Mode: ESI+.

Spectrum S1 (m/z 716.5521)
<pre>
73.0652:3
87.0442:8 (C4H7O2+)
89.0599:100 (C4H9O2+)
107.0705:4
117.0913:2
131.0705:2
133.0861:75 (C6H13O3+)
177.1121:16 (C8H17O4+)
208.9136:2
221.1397:2
503.3065:4
528.4785:2
696.6871:2
</pre>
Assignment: Likely formula C36H74O12 ([M+NH4]+, ion C36H78NO12+). (p = 0.76). Retention time: 454 s.
Possible structures for C36H74O12 [M+NH4]+ (probability): 46% CCCCCCCCCCCCCCOCCOCCOCCOCCOCCOCCOCCOCCOCCOCCOCCO; 54% other

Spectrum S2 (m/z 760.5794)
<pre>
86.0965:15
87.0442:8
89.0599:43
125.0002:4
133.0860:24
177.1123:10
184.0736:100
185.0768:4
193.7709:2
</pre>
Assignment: Fragments with one fitting formula: 133.0860 C6H13O3+, 89.0599 C4H9O2+, 87.0442 C4H7O2+, 86.0965 C5H12N+. Commonly read as 133.0860 (polyethylene glycol unit), 89.0599 (polyethylene glycol unit), though other structures fit. Retention time: 454 s.

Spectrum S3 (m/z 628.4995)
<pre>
73.0650:2
87.0442:3
89.0598:100 (C4H9O2+)
107.0705:2
133.0861:65 (C6H13O3+)
177.1127:15 (C8H17O4+)
221.1378:2
415.2561:17 (C18H39O10+)
</pre>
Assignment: Tentatively CCCCCCCCCCCCCCOCCOCCOCCOCCOCCOCCOCCOCCOCCO or a related isomer (C32H66O10, [M+NH4]+). (p = 0.66). Retention time: 456 s.
Possible structures for C32H66O10 [M+NH4]+ (probability): 66% CCCCCCCCCCCCCCOCCOCCOCCOCCOCCOCCOCCOCCOCCO; 34% other

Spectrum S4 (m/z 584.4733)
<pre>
87.0444:3
89.0599:100 (C4H9O2+)
107.0709:3
133.0860:69 (C6H13O3+)
177.1121:19 (C8H17O4+)
371.2278:20 (C16H35O9+)
</pre>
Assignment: Tentatively CCCCCCCCCCCCCCOCCOCCOCCOCCOCCOCCOCCOCCO or a related isomer (C30H62O9, [M+NH4]+). (p = 0.60). Retention time: 457 s.
Possible structures for C30H62O9 [M+NH4]+ (probability): 60% CCCCCCCCCCCCCCOCCOCCOCCOCCOCCOCCOCCOCCO; 40% other

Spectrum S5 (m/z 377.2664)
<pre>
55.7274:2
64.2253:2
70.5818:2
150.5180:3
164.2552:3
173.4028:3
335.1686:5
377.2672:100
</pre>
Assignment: Ion formula C21H38NaO4+; adduct and structure open. This ion alone may not settle the call. Retention time: 458 s.

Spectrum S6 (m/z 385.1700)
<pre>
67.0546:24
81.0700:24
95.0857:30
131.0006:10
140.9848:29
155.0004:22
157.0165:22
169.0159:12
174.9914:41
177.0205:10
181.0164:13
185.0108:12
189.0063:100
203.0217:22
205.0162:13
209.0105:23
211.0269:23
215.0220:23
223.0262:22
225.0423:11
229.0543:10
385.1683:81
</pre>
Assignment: Fragments with one fitting formula: 95.0857 C7H11+, 81.0700 C6H9+, 67.0546 C5H7+. Retention time: 458 s.

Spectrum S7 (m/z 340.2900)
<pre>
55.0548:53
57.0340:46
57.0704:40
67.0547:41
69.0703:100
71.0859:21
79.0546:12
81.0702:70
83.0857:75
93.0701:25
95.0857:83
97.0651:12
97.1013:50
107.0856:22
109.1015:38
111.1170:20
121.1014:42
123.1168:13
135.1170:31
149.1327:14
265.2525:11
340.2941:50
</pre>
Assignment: Fragments with one fitting formula: 135.1170 C10H15+, 123.1168 C9H15+, 121.1014 C9H13+, 111.1170 C8H15+, 109.1015 C8H13+, 107.0856 C8H11+, 97.1013 C7H13+, 97.0651 C6H9O+, 95.0857 C7H11+, 93.0701 C7H9+, 83.0857 C6H11+, 81.0702 C6H9+, 79.0546 C6H7+, 71.0859 C5H11+, 69.0703 C5H9+, 67.0547 C5H7+, 57.0704 C4H9+, 57.0340 C3H5O+, 55.0548 C4H7+. Retention time: 459 s.

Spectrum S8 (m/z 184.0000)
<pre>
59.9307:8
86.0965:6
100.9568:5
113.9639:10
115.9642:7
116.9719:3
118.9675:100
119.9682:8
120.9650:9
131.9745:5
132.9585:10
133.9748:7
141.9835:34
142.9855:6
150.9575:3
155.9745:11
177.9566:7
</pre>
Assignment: Likely inorganic or metal-containing ion. (p = 0.80). Retention time: 459 s.

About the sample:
Organism or sample type: Mus musculus
Instrument: Q Exactive
Method: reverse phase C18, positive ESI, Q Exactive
Extract: methanol-water (1:1)
Study: ABX 3D Mouse Plates 1-16
Tags: 3DMouse
